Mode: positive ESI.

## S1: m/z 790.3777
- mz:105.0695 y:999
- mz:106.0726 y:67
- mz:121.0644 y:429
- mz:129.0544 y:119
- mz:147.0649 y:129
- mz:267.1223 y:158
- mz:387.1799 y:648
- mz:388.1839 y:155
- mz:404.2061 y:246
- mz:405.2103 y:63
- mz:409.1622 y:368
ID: Likely formula C22H26O6 ([2M+NH4]+, ion C44H56NO12+). This ion alone may not settle the call. Eluted at 548 s.

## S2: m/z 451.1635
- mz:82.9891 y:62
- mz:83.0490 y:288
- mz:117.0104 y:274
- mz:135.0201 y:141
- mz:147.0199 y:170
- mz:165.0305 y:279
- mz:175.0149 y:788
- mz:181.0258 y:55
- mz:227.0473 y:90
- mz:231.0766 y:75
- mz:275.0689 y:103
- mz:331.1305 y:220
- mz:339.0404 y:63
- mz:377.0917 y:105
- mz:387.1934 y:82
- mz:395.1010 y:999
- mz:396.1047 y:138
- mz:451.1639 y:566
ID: Tentative composition C19H33O8P2+. Eluted at 497 s.

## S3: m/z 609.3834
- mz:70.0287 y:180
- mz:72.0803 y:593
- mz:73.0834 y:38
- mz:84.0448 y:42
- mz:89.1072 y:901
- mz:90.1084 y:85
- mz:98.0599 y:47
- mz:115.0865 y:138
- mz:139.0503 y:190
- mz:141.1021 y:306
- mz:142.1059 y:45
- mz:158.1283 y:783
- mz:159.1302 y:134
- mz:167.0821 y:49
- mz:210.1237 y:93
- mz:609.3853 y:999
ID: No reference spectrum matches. Formula candidates: C31H53N4O8+, score 0.17. Low-mass fragments fit 158.1283 C7H16N3O+, 141.1021 C7H13N2O+, 139.0503 C6H7N2O2+, 115.0865 C5H11N2O+, 98.0599 C5H8NO+, 89.1072 C4H13N2+, 72.0803 C4H10N+, 70.0287 C3H4NO+. Eluted at 582 s.

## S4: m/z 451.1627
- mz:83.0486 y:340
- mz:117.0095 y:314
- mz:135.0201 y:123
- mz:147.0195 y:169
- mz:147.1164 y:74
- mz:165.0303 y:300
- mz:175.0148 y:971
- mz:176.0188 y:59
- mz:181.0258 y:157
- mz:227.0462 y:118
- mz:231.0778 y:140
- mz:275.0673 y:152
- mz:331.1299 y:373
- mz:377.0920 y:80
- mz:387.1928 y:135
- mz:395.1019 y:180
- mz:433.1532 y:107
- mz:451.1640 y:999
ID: Peaks explained: 175.0148 C6H8O4P+, 83.0486 C5H7O+. Tentative composition C19H33O8P2+. Eluted at 519 s.

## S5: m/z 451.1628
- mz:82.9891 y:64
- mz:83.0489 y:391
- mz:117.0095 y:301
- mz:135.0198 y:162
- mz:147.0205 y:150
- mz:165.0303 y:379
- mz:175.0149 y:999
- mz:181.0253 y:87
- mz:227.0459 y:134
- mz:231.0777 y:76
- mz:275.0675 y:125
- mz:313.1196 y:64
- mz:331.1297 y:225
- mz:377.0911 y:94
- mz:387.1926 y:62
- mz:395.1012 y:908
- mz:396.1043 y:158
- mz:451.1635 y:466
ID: Assigned ions: 395.1012 C15H25O8P2+, 175.0149 C6H8O4P+, 165.0303 C5H10O4P+, 83.0489 C5H7O+. Tentative composition C19H33O8P2+. Eluted at 499 s.

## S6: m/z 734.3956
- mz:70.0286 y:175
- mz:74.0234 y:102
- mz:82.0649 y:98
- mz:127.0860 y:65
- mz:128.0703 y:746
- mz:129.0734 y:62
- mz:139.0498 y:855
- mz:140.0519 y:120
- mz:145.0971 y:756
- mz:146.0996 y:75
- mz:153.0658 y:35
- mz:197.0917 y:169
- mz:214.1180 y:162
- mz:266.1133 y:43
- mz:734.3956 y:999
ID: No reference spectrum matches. No formula scored well. Low-mass fragments fit 145.0971 C6H13N2O2+, 139.0498 C6H7N2O2+, 128.0703 C6H10NO2+, 127.0860 C6H11N2O+, 82.0649 C5H8N+, 74.0234 C2H4NO2+, 70.0286 C3H4NO+. Eluted at 584 s.

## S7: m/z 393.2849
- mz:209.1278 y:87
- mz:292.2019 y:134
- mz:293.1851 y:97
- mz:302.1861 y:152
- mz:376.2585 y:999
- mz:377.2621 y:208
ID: [M+NH4]+ of C21H33N3O3; best candidate, uncertain: CC(C)(C)C(=O)Nc1cc(NC(=O)C(C)(C)C)cc(NC(=O)C(C)(C)C)c1. Likely class: Benzene and substituted derivatives. Eluted at 571 s.
Structure candidates for C21H33N3O3 [M+NH4]+, most likely first: 0.67 CC(C)(C)C(=O)Nc1cc(NC(=O)C(C)(C)C)cc(NC(=O)C(C)(C)C)c1 | 0.05 N-[3,5-bis(2-methylbutanoylamino)phenyl]-2-methylbutanamide, CCC(C)C(=O)Nc1cc(NC(=O)C(C)CC)cc(NC(=O)C(C)CC)c1 | 0.28 other

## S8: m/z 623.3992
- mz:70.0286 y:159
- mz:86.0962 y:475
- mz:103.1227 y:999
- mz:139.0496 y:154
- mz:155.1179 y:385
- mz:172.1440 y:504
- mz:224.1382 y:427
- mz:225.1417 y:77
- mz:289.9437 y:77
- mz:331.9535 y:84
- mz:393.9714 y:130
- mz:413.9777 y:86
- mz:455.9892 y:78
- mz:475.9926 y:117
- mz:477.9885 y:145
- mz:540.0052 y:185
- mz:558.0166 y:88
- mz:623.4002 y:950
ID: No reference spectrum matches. Formula candidates: C32H55N4O8+, score 0.09. Low-mass fragments fit 172.1440 C8H18N3O+, 155.1179 C8H15N2O+, 139.0496 C6H7N2O2+, 103.1227 C5H15N2+, 86.0962 C5H12N+, 70.0286 C3H4NO+. Commonly read as 86.0962 (leucine or isoleucine immonium), though other structures fit. Eluted at 593 s.

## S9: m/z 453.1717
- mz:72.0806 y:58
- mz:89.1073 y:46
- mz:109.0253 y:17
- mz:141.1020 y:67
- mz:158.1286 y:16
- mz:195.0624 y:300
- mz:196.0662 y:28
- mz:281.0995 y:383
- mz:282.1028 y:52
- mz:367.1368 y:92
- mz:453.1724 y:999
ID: Fragment formulas: 281.0995 C12H18NaO6+, 195.0624 C8H12NaO4+. [M+Na]+ of C20H30O10; best candidate, uncertain: CC1CC(=O)OC(C)CC(=O)OC(C)CC(=O)OC(C)CC(=O)OC(C)CC(=O)O1. Likely class: Carboxylic acids and derivatives. Eluted at 591 s.
Structure candidates for C20H30O10 [M+Na]+, most likely first: 0.50 CC1CC(=O)OC(C)CC(=O)OC(C)CC(=O)OC(C)CC(=O)OC(C)CC(=O)O1 | 0.04 CCC1OC(=O)C(CC)OC(=O)C(CC)OC(=O)C(CC)OC(=O)C(CC)OC1=O | 0.46 other

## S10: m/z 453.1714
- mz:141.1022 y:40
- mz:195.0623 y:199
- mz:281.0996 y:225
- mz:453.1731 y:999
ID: Peaks explained: 281.0996 C12H18NaO6+, 195.0623 C8H12NaO4+. Tentative composition C20H30NaO10+. Eluted at 590 s.
Structure candidates for C20H30O10 [M+Na]+, most likely first: 0.06 CC(C)CC1OC(=O)C(C)OC(=O)C(C)OC(=O)COC(=O)C(CC(C)C)OC1=O (in silico) | 0.03 CC(C)CC1OC(=O)COC(=O)C(C(C)C)OC(=O)C(C(C)C)OC(=O)COC1=O (in silico) | 0.03 CC(C)CC1OC(=O)C(C)OC(=O)C(C)OC(=O)C(C(C)C)OC(=O)C(C)OC1=O (in silico) | 0.88 other

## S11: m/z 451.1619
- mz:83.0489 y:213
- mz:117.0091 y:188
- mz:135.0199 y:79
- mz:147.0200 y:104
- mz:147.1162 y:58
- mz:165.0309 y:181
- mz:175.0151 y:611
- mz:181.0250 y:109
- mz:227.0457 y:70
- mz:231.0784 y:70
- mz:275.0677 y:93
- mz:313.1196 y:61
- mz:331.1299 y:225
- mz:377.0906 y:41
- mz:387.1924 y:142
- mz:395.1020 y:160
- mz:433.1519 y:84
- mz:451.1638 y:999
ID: Fragment formulas: 175.0151 C6H8O4P+, 83.0489 C5H7O+. Tentative composition C19H33O8P2+. Eluted at 519 s.

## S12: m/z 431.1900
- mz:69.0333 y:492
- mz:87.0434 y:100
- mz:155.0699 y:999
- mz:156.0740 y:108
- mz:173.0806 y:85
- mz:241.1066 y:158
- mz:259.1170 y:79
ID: Assigned ions: 259.1170 C12H19O6+, 241.1066 C12H17O5+, 173.0806 C8H13O4+, 155.0699 C8H11O3+, 87.0434 C4H7O2+, 69.0333 C4H5O+. [M+H]+ of C20H30O10; best candidate, uncertain: CC1CC(=O)OC(C)CC(=O)OC(C)CC(=O)OC(C)CC(=O)OC(C)CC(=O)O1. Likely class: Carboxylic acids and derivatives. Eluted at 591 s.
Structure candidates for C20H30O10 [M+H]+, most likely first: 0.56 CC1CC(=O)OC(C)CC(=O)OC(C)CC(=O)OC(C)CC(=O)OC(C)CC(=O)O1 | 0.44 other

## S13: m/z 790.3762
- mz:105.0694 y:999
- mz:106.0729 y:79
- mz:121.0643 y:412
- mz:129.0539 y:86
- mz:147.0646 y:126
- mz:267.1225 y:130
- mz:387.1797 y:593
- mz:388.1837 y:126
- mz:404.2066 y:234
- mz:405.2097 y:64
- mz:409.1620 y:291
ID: Tentative composition C44H56NO12+. This ion alone may not settle the call. Eluted at 546 s.

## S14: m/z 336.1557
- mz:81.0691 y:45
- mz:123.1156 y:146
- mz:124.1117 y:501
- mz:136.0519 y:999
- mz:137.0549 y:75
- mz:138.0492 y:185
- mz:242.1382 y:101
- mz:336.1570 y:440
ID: Tentative composition C15H27ClNO5+. Eluted at 571 s.
Structure candidates for C15H26ClNO5 [M+H]+, most likely first: 0.15 CC1(C)CC(OC(=O)CCC(=O)O)CC(C)(C)N1OCCCl (in silico) | 0.85 other

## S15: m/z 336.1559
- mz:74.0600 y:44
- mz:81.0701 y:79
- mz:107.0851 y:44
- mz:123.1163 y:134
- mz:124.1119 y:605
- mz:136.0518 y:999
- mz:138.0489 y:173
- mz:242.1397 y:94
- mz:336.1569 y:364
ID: Assigned ions: 136.0518 C5H11ClNO+, 124.1119 C8H14N+. Tentative composition C15H27ClNO5+. Eluted at 573 s.
Structure candidates for C15H26ClNO5 [M+H]+, most likely first: 0.15 CC1(C)CC(OC(=O)CCC(=O)O)CC(C)(C)N1OCCCl (in silico) | 0.85 other

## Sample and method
Organism: Burkholderia cenocepacia
MS platform: impact II
Method: positive mode, impact II
Strain: J2315
Medium: M9 minimal medium
Extract: ethyl acetate
Title: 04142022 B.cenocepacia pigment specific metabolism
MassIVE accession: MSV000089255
